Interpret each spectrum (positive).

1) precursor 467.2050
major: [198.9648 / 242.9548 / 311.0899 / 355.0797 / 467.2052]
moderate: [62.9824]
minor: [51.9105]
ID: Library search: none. Ranked ion formulas (unconfirmed): C20H36O10P+ (62% of fragment height). Elutes at 661 s.

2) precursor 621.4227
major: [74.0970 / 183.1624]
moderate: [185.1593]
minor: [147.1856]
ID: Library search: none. Ranked ion formulas (unconfirmed): C33H57N4O7+ (71% of fragment height). Elutes at 663 s.

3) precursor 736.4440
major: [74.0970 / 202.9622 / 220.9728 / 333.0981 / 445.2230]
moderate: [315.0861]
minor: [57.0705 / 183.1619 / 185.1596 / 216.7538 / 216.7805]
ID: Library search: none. No confident formula. Elutes at 664 s.

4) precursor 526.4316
major: [89.0602 / 133.0863]
moderate: [74.0971 / 177.1124]
minor: [57.0707 [C4H9+] / 87.0446 [C4H7O2+] / 224.2862 / 327.2048 / 334.1766 / 468.2111 / 470.4761]
ID: Best ion formula, uncertain: C27H60NO8+. (p = 0.62). Elutes at 665 s.

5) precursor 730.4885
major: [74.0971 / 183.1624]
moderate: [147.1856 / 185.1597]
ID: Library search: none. Ranked ion formulas (unconfirmed): C42H68NO9+ (59% of fragment height). Elutes at 666 s.

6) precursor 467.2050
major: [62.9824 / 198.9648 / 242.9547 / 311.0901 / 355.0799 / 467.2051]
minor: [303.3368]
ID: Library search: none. Ranked ion formulas (unconfirmed): C20H36O10P+ (64% of fragment height). Elutes at 666 s.

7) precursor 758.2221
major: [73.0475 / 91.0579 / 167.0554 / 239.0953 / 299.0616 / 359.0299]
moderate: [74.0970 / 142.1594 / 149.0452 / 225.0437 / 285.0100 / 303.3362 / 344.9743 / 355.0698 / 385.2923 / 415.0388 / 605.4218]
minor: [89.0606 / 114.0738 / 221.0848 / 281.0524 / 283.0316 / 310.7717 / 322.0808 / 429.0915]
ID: Reads as siloxane background ion. (p = 0.95). Elutes at 668 s.

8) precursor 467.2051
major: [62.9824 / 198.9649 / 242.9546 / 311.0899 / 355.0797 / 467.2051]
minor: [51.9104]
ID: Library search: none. Ranked ion formulas (unconfirmed): C20H36O10P+ (61% of fragment height). Elutes at 678 s.

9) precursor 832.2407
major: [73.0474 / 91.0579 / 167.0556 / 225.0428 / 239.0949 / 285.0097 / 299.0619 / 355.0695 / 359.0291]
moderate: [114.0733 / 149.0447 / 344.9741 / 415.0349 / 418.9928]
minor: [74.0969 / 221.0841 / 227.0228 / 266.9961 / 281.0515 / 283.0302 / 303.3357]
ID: Reads as siloxane background ion. (p = 0.95). Elutes at 690 s.

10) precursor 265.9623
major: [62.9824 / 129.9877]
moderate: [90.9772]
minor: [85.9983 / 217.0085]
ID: Reads as inorganic or metal-containing ion. (p = 0.80). Elutes at 692 s.

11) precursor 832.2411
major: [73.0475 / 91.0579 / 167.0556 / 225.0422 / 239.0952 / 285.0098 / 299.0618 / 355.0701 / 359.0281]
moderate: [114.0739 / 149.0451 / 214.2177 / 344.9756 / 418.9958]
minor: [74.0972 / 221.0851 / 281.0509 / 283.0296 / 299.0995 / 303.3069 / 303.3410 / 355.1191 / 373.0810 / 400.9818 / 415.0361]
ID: Reads as siloxane background ion. (p = 0.95). Elutes at 695 s.

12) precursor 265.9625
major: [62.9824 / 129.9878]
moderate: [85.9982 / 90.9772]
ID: Reads as inorganic or metal-containing ion. (p = 0.80). Elutes at 697 s.

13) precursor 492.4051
major: [74.0971]
moderate: [57.0705 [C4H9+] / 219.0088]
minor: [303.3277]
ID: Best ion formula, uncertain: C30H54NO4+. This scan alone may not settle the call. (p = 0.72). Elutes at 699 s.

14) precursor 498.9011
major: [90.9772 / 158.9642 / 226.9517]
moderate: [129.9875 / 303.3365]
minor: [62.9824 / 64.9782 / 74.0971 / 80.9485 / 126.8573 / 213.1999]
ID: Probably not a sample metabolite as such: salt cluster ion, C7H3O10F6Na6+. (p = 0.96). Elutes at 702 s.

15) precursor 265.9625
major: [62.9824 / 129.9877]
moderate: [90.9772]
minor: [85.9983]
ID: Reads as inorganic or metal-containing ion. (p = 0.80). Elutes at 703 s.

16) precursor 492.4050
major: [74.0970]
moderate: [57.0705 [C4H9+]]
minor: [82.9456 / 303.3300 / 437.8929]
ID: Best ion formula, uncertain: C30H54NO4+. This scan alone may not settle the call. (p = 0.72). Elutes at 704 s.

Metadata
Acquired on: Q Exactive HF
Run details: run type: blank; method: LC-MS/MS positive mode, Q Exactive HF
Project: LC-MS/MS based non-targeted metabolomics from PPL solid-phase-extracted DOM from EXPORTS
Tags: DOM, LC-MS/MS
Accession: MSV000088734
